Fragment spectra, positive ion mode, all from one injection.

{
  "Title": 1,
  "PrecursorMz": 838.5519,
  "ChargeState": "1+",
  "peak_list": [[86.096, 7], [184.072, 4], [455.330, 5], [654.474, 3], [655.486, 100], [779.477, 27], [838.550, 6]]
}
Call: Tentative composition C44H82NNaO10P+. Likely class: Glycerophospholipids. Another ion of the same compound would help confirm this. Confidence 0.77. Observed at 411 s. Collision energy 27.
Annotated peaks: 86.096 = C5H12N+; 779.477 = C41H73NaO10P+ loss of C3H9N; 838.550 = precursor

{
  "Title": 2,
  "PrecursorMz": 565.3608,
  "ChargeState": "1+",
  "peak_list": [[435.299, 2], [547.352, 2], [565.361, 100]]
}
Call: C29H54N2NaO5S+; most likely C29H54N2O5S as [M+Na]+. No structure assigned. Likely class: Fatty Acyls. Another ion of the same compound would help confirm this. Confidence 0.89. Observed at 411 s. Collision energy 27.
Annotated peaks: 547.352 = C29H52N2NaO4S+ loss of H2O; 565.361 = precursor

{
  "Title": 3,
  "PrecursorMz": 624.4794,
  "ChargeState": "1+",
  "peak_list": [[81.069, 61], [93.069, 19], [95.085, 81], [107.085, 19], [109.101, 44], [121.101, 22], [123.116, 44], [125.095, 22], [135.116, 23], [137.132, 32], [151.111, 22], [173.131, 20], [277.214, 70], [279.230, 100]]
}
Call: Tentative composition C36H66NO7+. Confidence 0.69. Observed at 412 s. Collision energy 27.
Candidates for C36H62O7 [M+NH4]+, with the chance of each: CCCCCC1OC1CC=CCCCCCCCC(=O)OOOC(=O)CCCCCCCC=CCC1OC1CCCCC (in silico), p=12%; other, p=88%
Annotated peaks: 81.069 = C6H9+; 93.069 = C7H9+; 95.085 = C7H11+; 107.085 = C8H11+; 109.101 = C8H13+; 121.101 = C9H13+; 123.116 = C9H15+; 125.095 = C8H13O+; 135.116 = C10H15+; 137.132 = C10H17+; 151.111 = C10H15O+; 173.131 = C13H17+; 277.214 = C18H29O2+; 279.230 = C18H31O2+

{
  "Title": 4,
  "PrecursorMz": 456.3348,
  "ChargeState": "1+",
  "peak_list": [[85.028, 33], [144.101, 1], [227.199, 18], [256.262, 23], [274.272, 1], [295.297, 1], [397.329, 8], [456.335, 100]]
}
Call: By mass alone: 85.028 C4H5O2+. Formula candidates: C25H46NO6+, score 0.25. The spectrum may be mixed. Observed at 412 s. Collision energy 27.

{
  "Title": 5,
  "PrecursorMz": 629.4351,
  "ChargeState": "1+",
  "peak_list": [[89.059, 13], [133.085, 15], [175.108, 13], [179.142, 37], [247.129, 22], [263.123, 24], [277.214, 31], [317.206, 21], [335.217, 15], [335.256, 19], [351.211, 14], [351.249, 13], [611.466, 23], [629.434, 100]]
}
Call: By mass alone: 89.059 C4H9O2+. Commonly read as 89.059 (polyethylene glycol unit), though other structures fit. Observed at 413 s. Collision energy 27.

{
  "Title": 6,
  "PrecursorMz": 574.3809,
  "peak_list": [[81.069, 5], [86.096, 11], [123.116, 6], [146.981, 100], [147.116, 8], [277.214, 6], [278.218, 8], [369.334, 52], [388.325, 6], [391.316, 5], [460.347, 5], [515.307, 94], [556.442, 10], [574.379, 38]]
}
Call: C28H58NNaO7P+; most likely C28H58NO7P as [M+Na]+. No structure assigned. Likely class: Glycerophospholipids. Confidence 0.82. The spectrum may be mixed. Observed at 414 s. Collision energy 27.
Candidates for C28H58NO7P [M+Na]+, with the chance of each: CC(C)CCCCCCCCCCCCCC(C)CC(=O)OCC(O)COP(=O)([O-])OCC[N+](C)(C)C, p=25%; CCCCCCCCCCCCCCCCOC(C)(C)C(COP(=O)([O-])OCC[N+](C)(C)C)OC(C)=O, p=8%; other, p=67%
Annotated peaks: 81.069 = C6H9+; 86.096 = C5H12N+; 123.116 = C9H15+; 146.981 = C2H5NaO4P+; 147.116 = C11H15+; 369.334 = C23H45O3+; 460.347 = C23H52NNaO4P+ loss of C5H6O3; 515.307 = C25H49NaO7P+ loss of C3H9N; 574.379 = precursor

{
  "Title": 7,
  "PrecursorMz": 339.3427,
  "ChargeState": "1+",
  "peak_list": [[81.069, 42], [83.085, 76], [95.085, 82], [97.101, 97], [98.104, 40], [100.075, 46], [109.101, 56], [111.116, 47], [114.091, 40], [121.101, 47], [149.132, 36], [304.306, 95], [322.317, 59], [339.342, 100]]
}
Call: Tentatively the lipid FA 22:1 amide (C22H43NO, [M+H]+). What was isolated is the M+1 isotope of that ion. Confidence 0.90. Observed at 414 s. Collision energy 27.

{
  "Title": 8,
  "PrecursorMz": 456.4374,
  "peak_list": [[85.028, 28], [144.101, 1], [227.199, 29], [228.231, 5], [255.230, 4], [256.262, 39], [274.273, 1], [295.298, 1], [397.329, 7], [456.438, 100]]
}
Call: Tentative composition C28H58NO3+. Confidence 0.66. The spectrum may be mixed. Observed at 414 s. Collision energy 27.
Annotated peaks: 85.028 = C4H5O2+; 227.199 = C14H27O2+; 228.231 = C14H30NO+; 255.230 = C16H31O2+; 256.262 = C16H34NO+; 456.438 = precursor

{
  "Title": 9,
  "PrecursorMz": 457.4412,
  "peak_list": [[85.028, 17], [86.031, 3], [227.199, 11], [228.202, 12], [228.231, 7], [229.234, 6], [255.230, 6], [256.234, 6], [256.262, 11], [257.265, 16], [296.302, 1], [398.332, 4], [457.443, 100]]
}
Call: Tentative composition C28H58NO3+. What was isolated is the M+1 isotope of that ion. Confidence 0.60. The spectrum may be mixed. Observed at 415 s. Collision energy 27.

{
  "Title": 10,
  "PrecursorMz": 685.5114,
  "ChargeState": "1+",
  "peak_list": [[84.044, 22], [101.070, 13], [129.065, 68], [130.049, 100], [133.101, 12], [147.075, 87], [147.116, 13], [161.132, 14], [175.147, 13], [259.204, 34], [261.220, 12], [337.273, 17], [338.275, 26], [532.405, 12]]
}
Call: C41H69N2O6+; most likely C41H68N2O6 as [M+H]+. No structure assigned. Likely class: Carboxylic acids and derivatives. Confidence 0.84. Observed at 416 s. Collision energy 27.
Candidates for C41H68N2O6 [M+H]+, with the chance of each: CCCCCC=CCC=CCCCCCCCC(=O)OC(C)C=CCC=CCC=CCCCCCCCC(=O)NC(CCC(N)=O)C(=O)O, p=30%; other, p=70%
Annotated peaks: 84.044 = C4H6NO+; 101.070 = C4H9N2O+; 129.065 = C5H9N2O2+; 130.049 = C5H8NO3+; 133.101 = C10H13+; 147.075 = C5H11N2O3+; 147.116 = C11H15+; 161.132 = C12H17+; 175.147 = C13H19+; 259.204 = C18H27O+; 261.220 = C18H29O+; 337.273 = C21H37O3+

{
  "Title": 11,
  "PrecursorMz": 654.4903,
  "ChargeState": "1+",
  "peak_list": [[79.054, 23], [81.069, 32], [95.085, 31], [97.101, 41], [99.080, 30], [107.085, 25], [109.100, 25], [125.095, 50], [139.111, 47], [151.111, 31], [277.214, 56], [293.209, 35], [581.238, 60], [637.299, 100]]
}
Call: By mass alone: 109.100 C8H13+, 107.085 C8H11+, 97.101 C7H13+, 95.085 C7H11+, 81.069 C6H9+, 79.054 C6H7+. Observed at 416 s. Collision energy 27.

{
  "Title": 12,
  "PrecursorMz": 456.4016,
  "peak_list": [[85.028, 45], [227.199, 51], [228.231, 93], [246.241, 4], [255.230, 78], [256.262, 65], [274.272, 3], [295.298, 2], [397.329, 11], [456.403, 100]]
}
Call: Ion formula C27H54NO4+; adduct and structure open. Likely class: Fatty Acyls. This scan alone may not settle the call. Confidence 0.93. The spectrum may be mixed. Observed at 416 s. Collision energy 27.
Annotated peaks: 85.028 = C4H5O2+; 227.199 = C14H27O2+; 228.231 = C14H30NO+; 246.241 = C14H32NO2+; 255.230 = C16H31O2+; 256.262 = C16H34NO+; 397.329 = C24H45O4+ loss of C3H9N; 456.403 = precursor

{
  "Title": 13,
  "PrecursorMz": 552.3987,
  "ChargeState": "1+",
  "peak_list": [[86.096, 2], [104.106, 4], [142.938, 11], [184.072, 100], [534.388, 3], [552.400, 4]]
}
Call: Likely the lipid LPC 20:0 or its isomer PC O-20:0 (C28H58NO7P, [M+H]+). Confidence 0.83. Observed at 417 s. Collision energy 27.
Annotated peaks: 104.106 = C5H14NO+; 184.072 = C5H15NO4P+; 552.400 = precursor

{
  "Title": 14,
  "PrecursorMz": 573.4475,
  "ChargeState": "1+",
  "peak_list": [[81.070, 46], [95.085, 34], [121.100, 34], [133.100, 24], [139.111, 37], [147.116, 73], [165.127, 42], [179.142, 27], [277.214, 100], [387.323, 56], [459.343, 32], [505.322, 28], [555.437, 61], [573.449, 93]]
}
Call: Tentative composition C36H61O5+. This scan alone may not settle the call. Confidence 0.82. Observed at 417 s. Collision energy 27.
Annotated peaks: 81.070 = C6H9+; 95.085 = C7H11+; 121.100 = C9H13+; 133.100 = C10H13+; 139.111 = C9H15O+; 147.116 = C11H15+; 165.127 = C11H17O+; 179.142 = C12H19O+; 277.214 = C18H29O2+; 387.323 = C26H43O2+ loss of C10H18O3; 459.343 = C29H47O4+ loss of C7H14O; 555.437 = C36H59O4+ loss of H2O; 573.449 = precursor

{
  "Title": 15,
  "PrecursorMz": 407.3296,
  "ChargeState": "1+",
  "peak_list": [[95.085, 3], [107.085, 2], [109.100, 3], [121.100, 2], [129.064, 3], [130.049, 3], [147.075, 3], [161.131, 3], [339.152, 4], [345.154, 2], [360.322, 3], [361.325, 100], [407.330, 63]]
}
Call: Precursor loses CH2O2 to 361.325. Observed at 417 s. Collision energy 27.

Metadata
Sample origin: Helicoverpa armigera
Mass spectrometer: Thermo Fusion Tribrid Orbitrap
Sample metadata: treatment: artificial diet with rCanPI-7 protease inhibitor; method: positive mode; material: whole larvae; time: early response (0.5-6 h); medium: artificial diet; sample source: Early
Data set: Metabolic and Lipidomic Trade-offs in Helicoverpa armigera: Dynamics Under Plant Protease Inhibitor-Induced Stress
